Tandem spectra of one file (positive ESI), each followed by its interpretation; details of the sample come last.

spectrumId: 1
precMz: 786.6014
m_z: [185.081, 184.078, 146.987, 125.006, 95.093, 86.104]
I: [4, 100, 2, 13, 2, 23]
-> Ion formula C44H85NO8P+; adduct and structure open. A better scan would help confirm this. Much of the strong signal is not assigned to this ion. RT = 7.9 min

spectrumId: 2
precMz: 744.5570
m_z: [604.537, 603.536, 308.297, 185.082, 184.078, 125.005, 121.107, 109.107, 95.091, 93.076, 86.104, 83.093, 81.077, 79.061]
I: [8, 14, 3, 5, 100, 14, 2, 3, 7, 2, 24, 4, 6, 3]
ann: [null, "C39H71O4+", null, null, "C12H10NO+", null, null, null, null, null, null, null, null, null]
-> Tentative composition C41H79NO8P+. Likely class: Glycerophospholipids. (p = 0.90). RT = 6.5 min

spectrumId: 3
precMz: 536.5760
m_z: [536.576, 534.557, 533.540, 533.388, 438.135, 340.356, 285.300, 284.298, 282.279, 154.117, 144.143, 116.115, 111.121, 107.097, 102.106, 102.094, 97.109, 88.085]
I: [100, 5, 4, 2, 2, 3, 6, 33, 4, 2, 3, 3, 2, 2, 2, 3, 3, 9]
ann: ["C36H74NO+ (precursor)", null, null, null, null, "C22H46NO+", null, "C18H38NO+", "C18H36NO+", null, null, null, null, null, null, null, null, null]
-> C36H74NO+; most likely C36H73NO as [M+H]+. No structure assigned. Likely class: Fatty Acyls. (p = 0.75). RT = 7.8 min.
Candidates for C36H73NO [M+H]+, with the chance of each: N-octadecyloctadecanamide, CCCCCCCCCCCCCCCCCCNC(=O)CCCCCCCCCCCCCCCCC 43% | 16-methyl-N-(16-methylheptadecyl)heptadecanamide, CC(C)CCCCCCCCCCCCCCCNC(=O)CCCCCCCCCCCCCCC(C)C 4% | something else 53%

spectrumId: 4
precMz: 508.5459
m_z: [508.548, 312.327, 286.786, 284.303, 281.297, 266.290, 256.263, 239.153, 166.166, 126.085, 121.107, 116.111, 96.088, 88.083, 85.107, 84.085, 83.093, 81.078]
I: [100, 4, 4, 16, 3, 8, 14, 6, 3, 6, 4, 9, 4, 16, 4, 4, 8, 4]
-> Tentative composition C34H70NO+. A better scan would help confirm this. RT = 7.9 min

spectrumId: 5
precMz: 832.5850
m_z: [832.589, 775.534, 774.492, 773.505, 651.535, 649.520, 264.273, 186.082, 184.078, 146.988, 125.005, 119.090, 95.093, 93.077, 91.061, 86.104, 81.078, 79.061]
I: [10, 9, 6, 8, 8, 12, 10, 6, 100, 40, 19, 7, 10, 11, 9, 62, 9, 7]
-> Ion formula C48H83NO8P+; adduct and structure open. Much of the strong signal is not assigned to this ion. RT = 7.0 min

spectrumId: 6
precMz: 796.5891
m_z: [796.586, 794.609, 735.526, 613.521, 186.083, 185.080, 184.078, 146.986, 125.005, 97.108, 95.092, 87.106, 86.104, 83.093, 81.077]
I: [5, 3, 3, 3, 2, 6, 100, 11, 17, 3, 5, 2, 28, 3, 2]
ann: ["C45H83NO8P+ (precursor)", null, null, null, null, null, "C12H10NO+", null, null, null, null, null, null, null, null]
-> Tentative composition C45H83NO8P+. RT = 8.7 min

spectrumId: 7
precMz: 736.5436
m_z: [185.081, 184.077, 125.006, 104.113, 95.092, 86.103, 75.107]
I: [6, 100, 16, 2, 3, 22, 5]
ann: [null, "C12H10NO+", null, null, null, null, null]
-> Tentatively the lipid PS O-33:0 (C39H78NO9P, [M+H]+). A better scan would help confirm this. (p = 0.51). RT = 7.0 min

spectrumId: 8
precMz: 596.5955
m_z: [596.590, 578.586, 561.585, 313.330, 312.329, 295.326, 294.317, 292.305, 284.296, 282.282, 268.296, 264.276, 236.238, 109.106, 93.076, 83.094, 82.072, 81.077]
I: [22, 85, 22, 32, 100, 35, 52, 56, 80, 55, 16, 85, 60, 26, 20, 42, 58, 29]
ann: [null, "C38H76NO2+", null, null, "C20H42NO+", null, "C20H40N+", null, "C18H38NO+", "C18H36NO+", null, null, "C16H30N+", null, null, null, null, null]
-> Tentatively the lipid Cer 38:0;O2 (C38H77NO3, [M+H]+). (p = 0.65). RT = 6.9 min

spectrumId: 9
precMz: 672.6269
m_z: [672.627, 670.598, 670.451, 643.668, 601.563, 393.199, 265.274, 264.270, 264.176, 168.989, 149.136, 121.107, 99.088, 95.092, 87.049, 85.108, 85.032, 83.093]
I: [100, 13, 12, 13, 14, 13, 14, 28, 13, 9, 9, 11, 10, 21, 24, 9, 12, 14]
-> Tentative composition C42H83NNaO3+. Another ion of the same compound would help confirm this. RT = 7.8 min

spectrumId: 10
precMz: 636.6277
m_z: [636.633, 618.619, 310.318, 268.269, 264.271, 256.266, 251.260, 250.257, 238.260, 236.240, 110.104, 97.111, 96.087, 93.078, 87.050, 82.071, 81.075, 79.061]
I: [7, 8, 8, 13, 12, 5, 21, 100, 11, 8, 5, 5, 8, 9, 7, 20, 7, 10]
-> Ion formula C41H82NO3+; adduct and structure open. A better scan would help confirm this. Much of the strong signal is not assigned to this ion. RT = 7.8 min

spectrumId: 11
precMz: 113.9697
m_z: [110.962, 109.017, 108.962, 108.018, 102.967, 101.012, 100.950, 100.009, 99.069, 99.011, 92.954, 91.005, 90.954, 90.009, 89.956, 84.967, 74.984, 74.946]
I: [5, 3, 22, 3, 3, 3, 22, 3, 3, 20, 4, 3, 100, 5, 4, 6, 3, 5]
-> Reads as inorganic or metal-containing ion. A better scan would help confirm this. (p = 0.77). RT = 9.0 min

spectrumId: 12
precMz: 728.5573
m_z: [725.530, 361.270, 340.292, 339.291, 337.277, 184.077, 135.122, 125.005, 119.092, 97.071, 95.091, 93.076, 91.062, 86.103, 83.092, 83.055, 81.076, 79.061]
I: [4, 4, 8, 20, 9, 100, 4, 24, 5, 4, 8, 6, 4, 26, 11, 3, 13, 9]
ann: [null, null, null, "C21H39O3+", "C21H37O3+", "C12H10NO+", null, null, null, null, null, null, null, null, null, null, null, null]
-> C41H79NO7P+; most likely C41H78NO7P as [M+H]+. No structure assigned. Likely class: Glycerophospholipids. (p = 0.91). RT = 6.6 min

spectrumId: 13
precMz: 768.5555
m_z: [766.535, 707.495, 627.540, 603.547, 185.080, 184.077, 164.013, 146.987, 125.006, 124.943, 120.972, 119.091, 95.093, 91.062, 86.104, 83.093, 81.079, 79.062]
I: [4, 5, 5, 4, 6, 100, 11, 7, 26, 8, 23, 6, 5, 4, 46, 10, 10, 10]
ann: [null, null, "C41H71O4+", null, null, "C12H10NO+", null, null, null, null, null, null, null, null, null, null, null, null]
-> Tentative composition C43H79NO8P+. RT = 8.6 min

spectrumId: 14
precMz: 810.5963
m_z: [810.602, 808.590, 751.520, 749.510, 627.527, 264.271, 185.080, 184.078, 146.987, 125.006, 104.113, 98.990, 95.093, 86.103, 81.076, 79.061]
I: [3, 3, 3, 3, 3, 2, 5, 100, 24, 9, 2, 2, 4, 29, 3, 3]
ann: ["C46H85NO8P+ (precursor)", null, null, null, null, null, null, "C12H10NO+", null, null, null, null, null, null, null, null]
-> Probably PC 38:4, C46H84NO8P, as [M+H]+. (p = 0.75). RT = 8.5 min

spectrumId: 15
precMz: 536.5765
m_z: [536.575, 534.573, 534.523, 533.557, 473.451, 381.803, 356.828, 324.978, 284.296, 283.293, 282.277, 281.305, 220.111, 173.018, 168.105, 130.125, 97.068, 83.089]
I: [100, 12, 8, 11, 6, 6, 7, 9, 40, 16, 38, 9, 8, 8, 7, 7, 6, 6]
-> Tentative composition C36H74NO+. RT = 8.4 min

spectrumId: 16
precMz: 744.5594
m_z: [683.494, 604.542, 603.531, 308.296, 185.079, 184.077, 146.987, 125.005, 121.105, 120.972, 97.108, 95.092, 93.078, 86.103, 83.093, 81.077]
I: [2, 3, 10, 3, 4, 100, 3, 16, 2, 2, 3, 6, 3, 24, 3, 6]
ann: [null, null, null, null, null, "C12H10NO+", null, null, null, null, null, null, null, null, null, null]
-> Tentative composition C41H79NO8P+. A better scan would help confirm this. (p = 0.85). RT = 7.2 min

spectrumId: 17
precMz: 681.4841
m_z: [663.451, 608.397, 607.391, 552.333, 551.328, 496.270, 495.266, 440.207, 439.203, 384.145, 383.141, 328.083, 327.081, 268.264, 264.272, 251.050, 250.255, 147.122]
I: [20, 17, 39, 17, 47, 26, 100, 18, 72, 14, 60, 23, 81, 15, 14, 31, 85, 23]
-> Tentative composition C42H67NO4P+. The selected precursor is its M+1 isotope peak. (p = 0.60). RT = 7.1 min

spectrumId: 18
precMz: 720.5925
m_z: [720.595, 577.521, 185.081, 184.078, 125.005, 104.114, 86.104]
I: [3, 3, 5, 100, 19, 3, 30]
ann: ["C40H83NO7P+ (precursor)", null, null, "C12H10NO+", null, null, null]
-> Tentatively the lipid PC O-32:0 (C40H82NO7P, [M+H]+). A better scan would help confirm this. (p = 0.70). RT = 6.8 min

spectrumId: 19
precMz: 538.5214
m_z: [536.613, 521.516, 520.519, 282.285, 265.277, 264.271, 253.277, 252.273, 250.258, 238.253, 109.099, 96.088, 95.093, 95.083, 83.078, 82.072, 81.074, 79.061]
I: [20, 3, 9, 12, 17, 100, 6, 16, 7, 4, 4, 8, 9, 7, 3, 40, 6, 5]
ann: [null, null, null, null, null, "C18H34N+", null, null, null, null, null, null, null, null, null, null, null, null]
-> Probably Cer 34:1;O2, C34H67NO3, as [M+H]+. (p = 0.89). RT = 6.0 min

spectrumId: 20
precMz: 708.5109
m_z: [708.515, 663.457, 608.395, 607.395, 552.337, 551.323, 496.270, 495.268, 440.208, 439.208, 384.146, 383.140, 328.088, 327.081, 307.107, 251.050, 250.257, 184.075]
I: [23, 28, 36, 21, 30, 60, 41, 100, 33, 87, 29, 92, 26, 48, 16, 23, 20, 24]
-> Losses from the precursor: C2H7N to 663.457. No formula scored well. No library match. RT = 7.4 min

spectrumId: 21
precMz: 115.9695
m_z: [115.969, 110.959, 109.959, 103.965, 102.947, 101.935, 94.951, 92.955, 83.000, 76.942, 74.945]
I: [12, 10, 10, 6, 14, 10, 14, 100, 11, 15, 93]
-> Reads as inorganic or metal-containing ion. (p = 0.80). RT = 8.9 min

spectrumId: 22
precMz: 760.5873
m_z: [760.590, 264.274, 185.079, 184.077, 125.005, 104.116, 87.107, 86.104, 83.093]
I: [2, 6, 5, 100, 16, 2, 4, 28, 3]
ann: ["C42H83NO8P+ (precursor)", null, null, "C12H10NO+", null, null, null, null, null]
-> C42H83NO8P+; most likely C42H82NO8P as [M+H]+. No structure assigned. Likely class: Glycerophospholipids. A better scan would help confirm this. (p = 0.88). RT = 8.3 min

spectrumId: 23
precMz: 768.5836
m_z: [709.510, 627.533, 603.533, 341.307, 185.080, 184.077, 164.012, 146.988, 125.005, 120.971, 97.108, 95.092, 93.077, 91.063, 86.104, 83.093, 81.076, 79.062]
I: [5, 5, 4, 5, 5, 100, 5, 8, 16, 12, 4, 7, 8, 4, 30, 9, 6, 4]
ann: [null, null, null, "C21H41O3+", null, "C12H10NO+", null, null, null, "C2H2O4P+", null, null, null, null, null, null, null, null]
-> Probably PC O-36:4, C44H82NO7P, as [M+H]+. (p = 0.74). RT = 7.3 min

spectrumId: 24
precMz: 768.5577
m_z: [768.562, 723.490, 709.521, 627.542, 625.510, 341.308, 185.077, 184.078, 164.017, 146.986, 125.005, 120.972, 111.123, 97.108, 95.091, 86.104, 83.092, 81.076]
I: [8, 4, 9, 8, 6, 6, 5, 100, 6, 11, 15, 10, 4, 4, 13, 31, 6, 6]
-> Tentative composition C43H79NO8P+. Much of the strong signal is not assigned to this ion. RT = 7.8 min

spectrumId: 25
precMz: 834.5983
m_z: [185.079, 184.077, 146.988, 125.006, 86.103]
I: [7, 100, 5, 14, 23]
ann: [null, "C12H10NO+", null, null, null]
-> C48H85NO8P+; most likely C48H84NO8P as [M+H]+. No structure assigned. Likely class: Glycerophospholipids. A better scan would help confirm this. (p = 0.89). RT = 5.7 min

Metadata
Sample origin: Mus musculus
MS platform: impact
Preparation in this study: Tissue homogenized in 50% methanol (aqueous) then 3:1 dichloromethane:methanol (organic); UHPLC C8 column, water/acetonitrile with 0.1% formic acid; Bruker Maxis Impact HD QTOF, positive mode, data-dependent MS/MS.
Study design: Mouse ears were infected intradermally with Leishmania major or left uninfected, and tissue from the lesion center and the surrounding edge was collected 8 weeks later. The study asks how infection changes host tissue metabolite profiles, mainly glycerophosphocholines.
This injection: treatment: Leishmania major infection; material: ear tissue, lesion-adjacent edge or matched edge; time: 8 weeks post-infection; extract: organic (dichloromethane:methanol 3:1)
Dataset: Leishmania major ear infection Apr 2017
